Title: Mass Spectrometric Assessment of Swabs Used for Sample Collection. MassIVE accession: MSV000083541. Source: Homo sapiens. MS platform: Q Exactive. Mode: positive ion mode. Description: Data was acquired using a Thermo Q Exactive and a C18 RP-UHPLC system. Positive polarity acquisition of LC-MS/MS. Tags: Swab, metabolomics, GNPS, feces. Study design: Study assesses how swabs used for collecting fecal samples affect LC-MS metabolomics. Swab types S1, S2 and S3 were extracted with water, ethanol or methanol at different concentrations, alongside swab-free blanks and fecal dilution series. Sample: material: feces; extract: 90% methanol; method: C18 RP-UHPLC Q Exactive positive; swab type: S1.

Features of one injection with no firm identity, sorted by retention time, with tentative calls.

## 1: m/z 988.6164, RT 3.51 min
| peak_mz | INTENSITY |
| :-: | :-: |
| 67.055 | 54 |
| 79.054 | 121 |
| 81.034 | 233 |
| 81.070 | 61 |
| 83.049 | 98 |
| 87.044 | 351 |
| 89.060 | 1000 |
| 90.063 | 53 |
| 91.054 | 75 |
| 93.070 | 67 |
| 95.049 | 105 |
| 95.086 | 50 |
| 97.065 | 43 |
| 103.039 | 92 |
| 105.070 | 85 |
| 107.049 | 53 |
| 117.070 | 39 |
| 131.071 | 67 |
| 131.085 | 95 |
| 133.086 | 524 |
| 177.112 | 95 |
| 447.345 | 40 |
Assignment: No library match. No formula scored well. Fragments with one fitting formula: 131.085 C10H11+, 131.071 C6H11O3+, 107.049 C7H7O+, 105.070 C8H9+, 103.039 C4H7O3+, 95.049 C6H7O+, 93.070 C7H9+, 91.054 C7H7+, 89.060 C4H9O2+, 87.044 C4H7O2+, 83.049 C5H7O+, 81.070 C6H9+, 81.034 C5H5O+, 79.054 C6H7+, 67.055 C5H7+. Commonly read as 89.060 (polyethylene glycol unit), though other structures fit.

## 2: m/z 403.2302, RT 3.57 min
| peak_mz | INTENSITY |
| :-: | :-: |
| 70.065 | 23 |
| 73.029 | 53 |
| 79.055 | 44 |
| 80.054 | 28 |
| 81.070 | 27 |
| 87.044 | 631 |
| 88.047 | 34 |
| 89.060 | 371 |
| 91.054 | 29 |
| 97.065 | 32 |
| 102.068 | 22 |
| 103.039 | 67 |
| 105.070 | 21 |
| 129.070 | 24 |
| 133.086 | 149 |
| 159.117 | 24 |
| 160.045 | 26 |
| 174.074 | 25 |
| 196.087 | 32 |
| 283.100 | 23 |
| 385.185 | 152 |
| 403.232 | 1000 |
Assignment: Tentative composition C18H36NaO8+. This spectrum alone may not be enough to confirm it. Confidence 0.61.
Possible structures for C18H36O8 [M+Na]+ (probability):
- 17% CC(O)COC(C)COC(C)COC(C)COC(C)COCCC(=O)O
- 7% CCC(C)COCCOCCOCCOCCOCCOCCC(=O)O
- 76% something else
Peaks:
- 403.232: C18H36NaO8+ precursor
- 103.039: C4H7O3+
- 97.065: C6H9O+
- 91.054: C7H7+
- 89.060: C4H9O2+
- 87.044: C4H7O2+
- 81.070: C6H9+
- 79.055: C6H7+
- 73.029: C3H5O2+

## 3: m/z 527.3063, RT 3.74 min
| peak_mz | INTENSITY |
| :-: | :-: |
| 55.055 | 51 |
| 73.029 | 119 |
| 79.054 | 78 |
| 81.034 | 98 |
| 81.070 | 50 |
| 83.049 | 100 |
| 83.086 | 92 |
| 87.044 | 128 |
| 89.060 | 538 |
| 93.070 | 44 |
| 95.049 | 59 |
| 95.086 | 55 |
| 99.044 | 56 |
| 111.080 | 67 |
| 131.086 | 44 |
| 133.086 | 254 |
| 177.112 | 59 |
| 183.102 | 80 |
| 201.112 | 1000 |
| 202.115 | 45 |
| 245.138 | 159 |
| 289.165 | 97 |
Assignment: [M+H]+ of C24H46O12, probably O=C(CCCCCCC(=O)OCCOCCOCCOCCO)OCCOCCOCCOCCO. Confidence 0.71.
Possible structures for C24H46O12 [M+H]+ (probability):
- 71% O=C(CCCCCCC(=O)OCCOCCOCCOCCO)OCCOCCOCCOCCO
- 29% something else
Peaks:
- 289.165: C14H25O6+
- 245.138: C12H21O5+
- 201.112: C10H17O4+
- 183.102: C10H15O3+
- 131.086: C10H11+
- 111.080: C7H11O+
- 99.044: C5H7O2+
- 95.086: C7H11+
- 95.049: C6H7O+
- 93.070: C7H9+
- 89.060: C4H9O2+
- 87.044: C4H7O2+
- 83.086: C6H11+
- 83.049: C5H7O+
- 81.070: C6H9+
- 81.034: C5H5O+
- 79.054: C6H7+
- 73.029: C3H5O2+
- 55.055: C4H7+

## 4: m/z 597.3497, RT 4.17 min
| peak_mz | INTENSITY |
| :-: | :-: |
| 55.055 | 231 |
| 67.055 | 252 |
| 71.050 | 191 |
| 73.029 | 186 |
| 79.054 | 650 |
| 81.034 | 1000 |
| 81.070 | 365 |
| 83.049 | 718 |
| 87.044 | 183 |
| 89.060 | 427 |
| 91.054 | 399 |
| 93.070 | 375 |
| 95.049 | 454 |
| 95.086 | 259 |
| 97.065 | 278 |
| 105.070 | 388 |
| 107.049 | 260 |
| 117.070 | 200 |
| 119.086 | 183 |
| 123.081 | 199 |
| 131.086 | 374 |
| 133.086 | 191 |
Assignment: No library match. Tentative formulas, best first: C29H49N4O9+, score 0.30. Fragments with one fitting formula: 131.086 C10H11+, 123.081 C8H11O+, 119.086 C9H11+, 117.070 C9H9+, 107.049 C7H7O+, 105.070 C8H9+, 97.065 C6H9O+, 95.086 C7H11+, 95.049 C6H7O+, 93.070 C7H9+, 91.054 C7H7+, 89.060 C4H9O2+, 87.044 C4H7O2+, 83.049 C5H7O+, 81.070 C6H9+, 81.034 C5H5O+, 79.054 C6H7+, 73.029 C3H5O2+, 71.050 C4H7O+, 67.055 C5H7+, 55.055 C4H7+. Commonly read as 91.054 (benzyl or tropylium), 89.060 (polyethylene glycol unit), though other structures fit.

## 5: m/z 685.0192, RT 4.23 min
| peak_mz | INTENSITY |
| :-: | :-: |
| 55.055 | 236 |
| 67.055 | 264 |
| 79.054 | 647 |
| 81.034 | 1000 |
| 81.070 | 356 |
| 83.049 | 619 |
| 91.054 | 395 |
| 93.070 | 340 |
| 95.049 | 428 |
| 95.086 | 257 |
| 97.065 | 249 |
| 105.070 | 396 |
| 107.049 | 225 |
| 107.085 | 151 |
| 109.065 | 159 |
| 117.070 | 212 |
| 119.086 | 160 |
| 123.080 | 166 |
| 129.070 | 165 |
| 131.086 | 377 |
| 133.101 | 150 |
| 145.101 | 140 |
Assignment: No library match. No formula scored well. Fragments with one fitting formula: 145.101 C11H13+, 131.086 C10H11+, 129.070 C10H9+, 123.080 C8H11O+, 119.086 C9H11+, 117.070 C9H9+, 109.065 C7H9O+, 107.085 C8H11+, 107.049 C7H7O+, 105.070 C8H9+, 97.065 C6H9O+, 95.086 C7H11+, 95.049 C6H7O+, 93.070 C7H9+, 91.054 C7H7+, 83.049 C5H7O+, 81.070 C6H9+, 81.034 C5H5O+, 79.054 C6H7+, 67.055 C5H7+, 55.055 C4H7+. Commonly read as 91.054 (benzyl or tropylium), though other structures fit.

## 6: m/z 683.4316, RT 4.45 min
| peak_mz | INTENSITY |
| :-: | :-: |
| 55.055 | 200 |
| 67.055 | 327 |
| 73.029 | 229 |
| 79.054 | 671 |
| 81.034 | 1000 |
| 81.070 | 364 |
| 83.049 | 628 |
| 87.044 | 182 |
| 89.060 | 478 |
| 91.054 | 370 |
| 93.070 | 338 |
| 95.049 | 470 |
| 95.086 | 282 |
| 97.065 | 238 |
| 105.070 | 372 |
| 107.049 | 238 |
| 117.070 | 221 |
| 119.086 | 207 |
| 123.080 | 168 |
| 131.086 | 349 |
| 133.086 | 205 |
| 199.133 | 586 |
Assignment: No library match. Tentative formulas, best first: C32H63N2O13+, score 0.19. Fragments with one fitting formula: 131.086 C10H11+, 123.080 C8H11O+, 119.086 C9H11+, 117.070 C9H9+, 107.049 C7H7O+, 105.070 C8H9+, 97.065 C6H9O+, 95.086 C7H11+, 95.049 C6H7O+, 93.070 C7H9+, 91.054 C7H7+, 89.060 C4H9O2+, 87.044 C4H7O2+, 83.049 C5H7O+, 81.070 C6H9+, 81.034 C5H5O+, 79.054 C6H7+, 73.029 C3H5O2+, 67.055 C5H7+, 55.055 C4H7+. Commonly read as 91.054 (benzyl or tropylium), 89.060 (polyethylene glycol unit), though other structures fit.

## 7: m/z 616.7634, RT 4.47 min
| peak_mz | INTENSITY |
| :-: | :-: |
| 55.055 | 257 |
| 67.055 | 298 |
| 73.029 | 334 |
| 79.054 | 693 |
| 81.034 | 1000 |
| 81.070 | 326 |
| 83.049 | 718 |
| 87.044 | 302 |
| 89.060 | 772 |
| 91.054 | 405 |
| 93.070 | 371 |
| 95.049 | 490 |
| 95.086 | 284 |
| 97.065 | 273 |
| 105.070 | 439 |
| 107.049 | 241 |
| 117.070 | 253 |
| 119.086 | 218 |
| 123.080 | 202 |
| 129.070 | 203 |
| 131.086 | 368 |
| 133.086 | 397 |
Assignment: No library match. No formula scored well. Fragments with one fitting formula: 131.086 C10H11+, 129.070 C10H9+, 123.080 C8H11O+, 119.086 C9H11+, 117.070 C9H9+, 107.049 C7H7O+, 105.070 C8H9+, 97.065 C6H9O+, 95.086 C7H11+, 95.049 C6H7O+, 93.070 C7H9+, 91.054 C7H7+, 89.060 C4H9O2+, 87.044 C4H7O2+, 83.049 C5H7O+, 81.070 C6H9+, 81.034 C5H5O+, 79.054 C6H7+, 73.029 C3H5O2+, 67.055 C5H7+, 55.055 C4H7+. Commonly read as 91.054 (benzyl or tropylium), 89.060 (polyethylene glycol unit), though other structures fit.

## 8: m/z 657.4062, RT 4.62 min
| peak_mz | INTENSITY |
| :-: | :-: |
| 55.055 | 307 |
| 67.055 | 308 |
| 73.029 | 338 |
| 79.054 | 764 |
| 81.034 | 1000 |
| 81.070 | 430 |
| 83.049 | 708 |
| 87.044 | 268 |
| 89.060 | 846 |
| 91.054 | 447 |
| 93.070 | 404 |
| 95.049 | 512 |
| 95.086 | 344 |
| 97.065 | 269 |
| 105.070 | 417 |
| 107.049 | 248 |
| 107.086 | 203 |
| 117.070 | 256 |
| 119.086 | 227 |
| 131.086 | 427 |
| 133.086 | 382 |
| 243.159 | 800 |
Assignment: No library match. Tentative formulas, best first: C32H57N4O10+, score 0.21; C31H61O14+, score 0.19. Fragments with one fitting formula: 131.086 C10H11+, 119.086 C9H11+, 117.070 C9H9+, 107.086 C8H11+, 107.049 C7H7O+, 105.070 C8H9+, 97.065 C6H9O+, 95.086 C7H11+, 95.049 C6H7O+, 93.070 C7H9+, 91.054 C7H7+, 89.060 C4H9O2+, 87.044 C4H7O2+, 83.049 C5H7O+, 81.070 C6H9+, 81.034 C5H5O+, 79.054 C6H7+, 73.029 C3H5O2+, 67.055 C5H7+, 55.055 C4H7+. Commonly read as 91.054 (benzyl or tropylium), 89.060 (polyethylene glycol unit), though other structures fit.

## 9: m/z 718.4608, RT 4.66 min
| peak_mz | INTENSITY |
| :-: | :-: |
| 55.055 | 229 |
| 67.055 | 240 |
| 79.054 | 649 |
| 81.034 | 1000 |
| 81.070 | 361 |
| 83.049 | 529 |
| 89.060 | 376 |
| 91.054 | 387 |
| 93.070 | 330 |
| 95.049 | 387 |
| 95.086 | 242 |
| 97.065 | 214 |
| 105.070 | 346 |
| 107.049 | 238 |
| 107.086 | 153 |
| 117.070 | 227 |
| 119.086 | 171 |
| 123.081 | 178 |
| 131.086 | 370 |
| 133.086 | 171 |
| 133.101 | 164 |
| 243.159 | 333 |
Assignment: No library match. Tentative formulas, best first: C37H65N3NaO9+, score 0.18. Fragments with one fitting formula: 131.086 C10H11+, 123.081 C8H11O+, 119.086 C9H11+, 117.070 C9H9+, 107.086 C8H11+, 107.049 C7H7O+, 105.070 C8H9+, 97.065 C6H9O+, 95.086 C7H11+, 95.049 C6H7O+, 93.070 C7H9+, 91.054 C7H7+, 89.060 C4H9O2+, 83.049 C5H7O+, 81.070 C6H9+, 81.034 C5H5O+, 79.054 C6H7+, 67.055 C5H7+, 55.055 C4H7+. Commonly read as 91.054 (benzyl or tropylium), 89.060 (polyethylene glycol unit), though other structures fit.

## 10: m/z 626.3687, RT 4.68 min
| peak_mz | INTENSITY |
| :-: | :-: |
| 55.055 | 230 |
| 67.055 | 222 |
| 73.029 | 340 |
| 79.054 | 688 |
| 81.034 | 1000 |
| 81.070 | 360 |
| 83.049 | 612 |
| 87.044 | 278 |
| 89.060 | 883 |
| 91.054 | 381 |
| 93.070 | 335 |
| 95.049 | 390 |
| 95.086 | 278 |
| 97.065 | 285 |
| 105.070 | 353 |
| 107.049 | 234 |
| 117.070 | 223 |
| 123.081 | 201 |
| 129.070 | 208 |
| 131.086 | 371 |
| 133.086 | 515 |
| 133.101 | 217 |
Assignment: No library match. Tentative formulas, best first: C36H52NO8+, score 0.78. Assuming C36H52NO8+: assigned ions: 131.086 C10H11+, 129.070 C10H9+, 123.081 C8H11O+, 117.070 C9H9+, 107.049 C7H7O+, 105.070 C8H9+, 97.065 C6H9O+, 95.086 C7H11+, 95.049 C6H7O+, 93.070 C7H9+, 91.054 C7H7+, 87.044 C4H7O2+, 83.049 C5H7O+, 81.070 C6H9+, 81.034 C5H5O+, 79.054 C6H7+, 73.029 C3H5O2+, 67.055 C5H7+, 55.055 C4H7+.

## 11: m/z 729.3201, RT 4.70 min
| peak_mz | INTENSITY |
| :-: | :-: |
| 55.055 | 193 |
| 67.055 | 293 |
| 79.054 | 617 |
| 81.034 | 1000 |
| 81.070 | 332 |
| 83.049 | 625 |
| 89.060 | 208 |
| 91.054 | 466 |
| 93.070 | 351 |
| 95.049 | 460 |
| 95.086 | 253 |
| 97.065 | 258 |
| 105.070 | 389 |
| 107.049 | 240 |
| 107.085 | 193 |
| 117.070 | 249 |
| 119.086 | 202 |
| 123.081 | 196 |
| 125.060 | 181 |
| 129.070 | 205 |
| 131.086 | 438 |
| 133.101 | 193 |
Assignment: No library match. No formula scored well. Fragments with one fitting formula: 131.086 C10H11+, 129.070 C10H9+, 125.060 C7H9O2+, 123.081 C8H11O+, 119.086 C9H11+, 117.070 C9H9+, 107.085 C8H11+, 107.049 C7H7O+, 105.070 C8H9+, 97.065 C6H9O+, 95.086 C7H11+, 95.049 C6H7O+, 93.070 C7H9+, 91.054 C7H7+, 89.060 C4H9O2+, 83.049 C5H7O+, 81.070 C6H9+, 81.034 C5H5O+, 79.054 C6H7+, 67.055 C5H7+, 55.055 C4H7+. Commonly read as 91.054 (benzyl or tropylium), 89.060 (polyethylene glycol unit), though other structures fit.

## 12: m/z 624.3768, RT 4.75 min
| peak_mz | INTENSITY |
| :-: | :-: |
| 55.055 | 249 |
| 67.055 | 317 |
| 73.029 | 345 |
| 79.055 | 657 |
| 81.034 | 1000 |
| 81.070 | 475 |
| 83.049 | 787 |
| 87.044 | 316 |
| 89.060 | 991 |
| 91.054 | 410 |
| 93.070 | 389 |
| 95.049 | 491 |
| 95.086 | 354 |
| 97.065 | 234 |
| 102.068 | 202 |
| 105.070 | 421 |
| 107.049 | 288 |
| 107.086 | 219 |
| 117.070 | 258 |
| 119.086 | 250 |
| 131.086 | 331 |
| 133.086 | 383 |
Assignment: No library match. No formula scored well. Fragments with one fitting formula: 131.086 C10H11+, 119.086 C9H11+, 117.070 C9H9+, 107.086 C8H11+, 107.049 C7H7O+, 105.070 C8H9+, 97.065 C6H9O+, 95.086 C7H11+, 95.049 C6H7O+, 93.070 C7H9+, 91.054 C7H7+, 89.060 C4H9O2+, 87.044 C4H7O2+, 83.049 C5H7O+, 81.070 C6H9+, 81.034 C5H5O+, 79.055 C6H7+, 73.029 C3H5O2+, 67.055 C5H7+, 55.055 C4H7+. Commonly read as 91.054 (benzyl or tropylium), 89.060 (polyethylene glycol unit), though other structures fit.

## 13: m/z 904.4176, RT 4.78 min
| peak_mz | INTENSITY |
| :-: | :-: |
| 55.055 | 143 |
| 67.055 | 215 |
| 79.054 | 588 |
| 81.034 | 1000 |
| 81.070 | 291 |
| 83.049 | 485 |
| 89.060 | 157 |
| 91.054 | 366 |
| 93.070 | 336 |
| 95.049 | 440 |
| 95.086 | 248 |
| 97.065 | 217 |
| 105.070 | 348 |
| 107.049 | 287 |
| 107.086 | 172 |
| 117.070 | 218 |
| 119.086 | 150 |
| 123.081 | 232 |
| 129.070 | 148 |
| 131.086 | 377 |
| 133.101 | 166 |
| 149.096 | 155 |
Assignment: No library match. No formula scored well. Fragments with one fitting formula: 149.096 C10H13O+, 131.086 C10H11+, 129.070 C10H9+, 123.081 C8H11O+, 119.086 C9H11+, 117.070 C9H9+, 107.086 C8H11+, 107.049 C7H7O+, 105.070 C8H9+, 97.065 C6H9O+, 95.086 C7H11+, 95.049 C6H7O+, 93.070 C7H9+, 91.054 C7H7+, 89.060 C4H9O2+, 83.049 C5H7O+, 81.070 C6H9+, 81.034 C5H5O+, 79.054 C6H7+, 67.055 C5H7+, 55.055 C4H7+. Commonly read as 91.054 (benzyl or tropylium), 89.060 (polyethylene glycol unit), though other structures fit.

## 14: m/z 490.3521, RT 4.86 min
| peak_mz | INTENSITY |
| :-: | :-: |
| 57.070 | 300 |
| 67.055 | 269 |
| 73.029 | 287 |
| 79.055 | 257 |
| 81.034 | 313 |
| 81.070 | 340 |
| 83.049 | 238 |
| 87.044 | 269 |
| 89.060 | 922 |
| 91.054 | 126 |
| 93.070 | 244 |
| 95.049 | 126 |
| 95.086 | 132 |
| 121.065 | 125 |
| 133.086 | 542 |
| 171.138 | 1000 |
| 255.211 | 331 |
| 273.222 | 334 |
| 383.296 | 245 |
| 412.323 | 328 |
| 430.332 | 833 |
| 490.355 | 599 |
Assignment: Tentative composition C29H48NO5+. Confidence 0.54.
Peaks:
- 490.355: C29H48NO5+ precursor
- 430.332: C27H44NO3+ (C2H4O2 lost)
- 412.323: C27H42NO2+ (C2H6O3 lost)
- 383.296: C26H39O2+ (C3H9NO3 lost)
- 273.222: C19H29O+
- 255.211: C19H27+
- 171.138: C10H19O2+
- 121.065: C8H9O+
- 95.086: C7H11+
- 95.049: C6H7O+
- 93.070: C7H9+
- 91.054: C7H7+
- 87.044: C4H7O2+
- 83.049: C5H7O+
- 81.070: C6H9+
- 81.034: C5H5O+
- 79.055: C6H7+
- 73.029: C3H5O2+
- 67.055: C5H7+
- 57.070: C4H9+

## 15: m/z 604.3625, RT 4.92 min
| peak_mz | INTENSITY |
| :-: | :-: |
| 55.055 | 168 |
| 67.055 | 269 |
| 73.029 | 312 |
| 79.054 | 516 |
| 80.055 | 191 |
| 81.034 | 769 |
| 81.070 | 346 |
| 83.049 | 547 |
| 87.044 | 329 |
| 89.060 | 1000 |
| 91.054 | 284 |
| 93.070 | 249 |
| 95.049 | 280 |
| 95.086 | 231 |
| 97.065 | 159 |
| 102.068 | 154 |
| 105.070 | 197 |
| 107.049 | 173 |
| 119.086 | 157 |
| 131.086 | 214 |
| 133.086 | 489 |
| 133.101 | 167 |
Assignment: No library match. No formula scored well. Fragments with one fitting formula: 131.086 C10H11+, 119.086 C9H11+, 107.049 C7H7O+, 105.070 C8H9+, 97.065 C6H9O+, 95.086 C7H11+, 95.049 C6H7O+, 93.070 C7H9+, 91.054 C7H7+, 89.060 C4H9O2+, 87.044 C4H7O2+, 83.049 C5H7O+, 81.070 C6H9+, 81.034 C5H5O+, 79.054 C6H7+, 73.029 C3H5O2+, 67.055 C5H7+, 55.055 C4H7+. Commonly read as 91.054 (benzyl or tropylium), 89.060 (polyethylene glycol unit), though other structures fit.

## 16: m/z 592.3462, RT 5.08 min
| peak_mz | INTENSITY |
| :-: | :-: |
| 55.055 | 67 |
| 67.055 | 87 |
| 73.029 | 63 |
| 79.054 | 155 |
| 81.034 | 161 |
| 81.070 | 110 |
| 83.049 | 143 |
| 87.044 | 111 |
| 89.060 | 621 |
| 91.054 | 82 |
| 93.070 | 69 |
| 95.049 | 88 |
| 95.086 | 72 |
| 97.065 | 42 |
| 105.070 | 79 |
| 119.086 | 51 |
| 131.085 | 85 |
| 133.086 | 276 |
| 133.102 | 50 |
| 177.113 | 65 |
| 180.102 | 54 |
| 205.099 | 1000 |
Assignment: Tentative composition C32H50NO9+. Confidence 0.65.
Peaks:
- 180.102: C10H14NO2+
- 131.085: C10H11+
- 119.086: C9H11+
- 105.070: C8H9+
- 97.065: C6H9O+
- 95.086: C7H11+
- 95.049: C6H7O+
- 93.070: C7H9+
- 91.054: C7H7+
- 87.044: C4H7O2+
- 83.049: C5H7O+
- 81.070: C6H9+
- 81.034: C5H5O+
- 79.054: C6H7+
- 73.029: C3H5O2+
- 67.055: C5H7+
- 55.055: C4H7+

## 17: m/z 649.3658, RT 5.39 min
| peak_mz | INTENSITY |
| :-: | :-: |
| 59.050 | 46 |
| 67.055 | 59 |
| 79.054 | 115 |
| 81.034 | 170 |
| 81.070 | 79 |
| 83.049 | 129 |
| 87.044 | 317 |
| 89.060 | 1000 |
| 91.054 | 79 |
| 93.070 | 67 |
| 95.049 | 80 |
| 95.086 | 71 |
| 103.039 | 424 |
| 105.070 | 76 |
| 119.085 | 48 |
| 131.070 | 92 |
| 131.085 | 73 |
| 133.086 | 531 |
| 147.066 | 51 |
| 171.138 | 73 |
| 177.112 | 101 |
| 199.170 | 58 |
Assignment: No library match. No formula scored well. Fragments with one fitting formula: 171.138 C10H19O2+, 131.085 C10H11+, 131.070 C6H11O3+, 105.070 C8H9+, 103.039 C4H7O3+, 95.086 C7H11+, 95.049 C6H7O+, 93.070 C7H9+, 91.054 C7H7+, 89.060 C4H9O2+, 87.044 C4H7O2+, 83.049 C5H7O+, 81.070 C6H9+, 81.034 C5H5O+, 79.054 C6H7+, 67.055 C5H7+. Commonly read as 89.060 (polyethylene glycol unit), though other structures fit.

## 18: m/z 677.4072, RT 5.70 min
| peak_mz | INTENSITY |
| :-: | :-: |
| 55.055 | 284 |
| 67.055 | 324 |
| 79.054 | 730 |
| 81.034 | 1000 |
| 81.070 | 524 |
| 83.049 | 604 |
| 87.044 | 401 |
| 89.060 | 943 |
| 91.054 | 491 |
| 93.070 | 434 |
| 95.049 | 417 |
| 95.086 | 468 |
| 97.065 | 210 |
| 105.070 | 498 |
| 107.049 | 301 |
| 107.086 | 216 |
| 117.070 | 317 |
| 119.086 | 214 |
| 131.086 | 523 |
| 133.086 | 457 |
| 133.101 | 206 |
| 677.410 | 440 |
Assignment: Likely formula C32H62O13 ([M+Na]+, ion C32H62NaO13+). This ion alone may not settle the call. Confidence 0.77.
Peaks:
- 677.410: C32H62NaO13+ precursor
- 131.086: C10H11+
- 119.086: C9H11+
- 117.070: C9H9+
- 107.086: C8H11+
- 107.049: C7H7O+
- 105.070: C8H9+
- 97.065: C6H9O+
- 95.086: C7H11+
- 95.049: C6H7O+
- 93.070: C7H9+
- 91.054: C7H7+
- 89.060: C4H9O2+
- 87.044: C4H7O2+
- 83.049: C5H7O+
- 81.070: C6H9+
- 81.034: C5H5O+
- 79.054: C6H7+
- 67.055: C5H7+
- 55.055: C4H7+

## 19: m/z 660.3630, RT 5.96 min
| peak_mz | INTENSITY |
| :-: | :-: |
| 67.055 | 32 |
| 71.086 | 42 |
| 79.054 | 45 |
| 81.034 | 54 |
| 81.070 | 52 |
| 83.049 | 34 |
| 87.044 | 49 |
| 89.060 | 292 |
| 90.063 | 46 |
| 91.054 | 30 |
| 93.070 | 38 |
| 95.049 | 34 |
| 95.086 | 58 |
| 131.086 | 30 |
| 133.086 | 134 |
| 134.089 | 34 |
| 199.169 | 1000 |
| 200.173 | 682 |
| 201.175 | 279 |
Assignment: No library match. No formula scored well. Fragments with one fitting formula: 95.086 C7H11+, 89.060 C4H9O2+, 81.070 C6H9+, 81.034 C5H5O+. Commonly read as 89.060 (polyethylene glycol unit), though other structures fit.

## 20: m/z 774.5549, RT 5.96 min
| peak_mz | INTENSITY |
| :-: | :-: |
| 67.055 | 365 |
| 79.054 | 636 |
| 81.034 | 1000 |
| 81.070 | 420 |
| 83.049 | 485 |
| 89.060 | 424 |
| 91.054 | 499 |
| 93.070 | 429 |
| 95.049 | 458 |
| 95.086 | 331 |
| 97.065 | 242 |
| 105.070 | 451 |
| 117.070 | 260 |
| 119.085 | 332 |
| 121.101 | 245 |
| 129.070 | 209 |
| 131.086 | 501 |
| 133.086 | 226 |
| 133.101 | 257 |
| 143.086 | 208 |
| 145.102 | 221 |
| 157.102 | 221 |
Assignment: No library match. No formula scored well. Fragments with one fitting formula: 157.102 C12H13+, 145.102 C11H13+, 143.086 C11H11+, 131.086 C10H11+, 129.070 C10H9+, 121.101 C9H13+, 119.085 C9H11+, 117.070 C9H9+, 105.070 C8H9+, 97.065 C6H9O+, 95.086 C7H11+, 95.049 C6H7O+, 93.070 C7H9+, 91.054 C7H7+, 89.060 C4H9O2+, 83.049 C5H7O+, 81.070 C6H9+, 81.034 C5H5O+, 79.054 C6H7+, 67.055 C5H7+. Commonly read as 91.054 (benzyl or tropylium), 89.060 (polyethylene glycol unit), though other structures fit.

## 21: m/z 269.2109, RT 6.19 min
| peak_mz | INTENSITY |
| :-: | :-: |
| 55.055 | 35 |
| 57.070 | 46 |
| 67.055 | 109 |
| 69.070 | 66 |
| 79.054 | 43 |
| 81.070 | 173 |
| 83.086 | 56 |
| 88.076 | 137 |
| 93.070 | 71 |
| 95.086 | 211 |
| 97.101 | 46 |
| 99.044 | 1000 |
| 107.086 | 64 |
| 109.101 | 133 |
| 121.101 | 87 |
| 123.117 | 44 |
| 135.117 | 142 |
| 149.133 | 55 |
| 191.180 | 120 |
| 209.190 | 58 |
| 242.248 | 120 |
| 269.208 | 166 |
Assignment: Likely formula C16H28O3 ([M+H]+, ion C16H29O3+). Confidence 0.79.
Peaks:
- 269.208: C16H29O3+ precursor
- 209.190: C14H25O+ (C2H4O2 lost)
- 191.180: C14H23+ (C2H6O3 lost)
- 149.133: C11H17+ (C5H12O3 lost)
- 135.117: C10H15+ (C6H14O3 lost)
- 123.117: C9H15+ (C7H14O3 lost)
- 121.101: C9H13+ (C7H16O3 lost)
- 109.101: C8H13+ (C8H16O3 lost)
- 107.086: C8H11+ (C8H18O3 lost)
- 99.044: C5H7O2+ (C11H22O lost)
- 97.101: C7H13+ (C9H16O3 lost)
- 95.086: C7H11+ (C9H18O3 lost)
- 93.070: C7H9+ (C9H20O3 lost)
- 83.086: C6H11+ (C10H18O3 lost)
- 81.070: C6H9+ (C10H20O3 lost)
- 79.054: C6H7+ (C10H22O3 lost)
- 69.070: C5H9+
- 67.055: C5H7+
- 57.070: C4H9+

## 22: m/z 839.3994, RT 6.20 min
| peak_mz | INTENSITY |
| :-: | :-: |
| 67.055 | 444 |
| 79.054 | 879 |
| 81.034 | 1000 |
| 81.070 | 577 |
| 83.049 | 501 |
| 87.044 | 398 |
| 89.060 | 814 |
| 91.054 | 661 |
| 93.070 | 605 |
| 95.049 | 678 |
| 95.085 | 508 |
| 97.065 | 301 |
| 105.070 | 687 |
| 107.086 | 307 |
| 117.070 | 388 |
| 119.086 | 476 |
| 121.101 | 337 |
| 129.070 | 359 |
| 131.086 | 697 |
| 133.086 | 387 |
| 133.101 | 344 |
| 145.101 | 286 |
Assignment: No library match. No formula scored well. Fragments with one fitting formula: 145.101 C11H13+, 131.086 C10H11+, 129.070 C10H9+, 121.101 C9H13+, 119.086 C9H11+, 117.070 C9H9+, 107.086 C8H11+, 105.070 C8H9+, 97.065 C6H9O+, 95.085 C7H11+, 95.049 C6H7O+, 93.070 C7H9+, 91.054 C7H7+, 89.060 C4H9O2+, 87.044 C4H7O2+, 83.049 C5H7O+, 81.070 C6H9+, 81.034 C5H5O+, 79.054 C6H7+, 67.055 C5H7+. Commonly read as 91.054 (benzyl or tropylium), 89.060 (polyethylene glycol unit), though other structures fit.
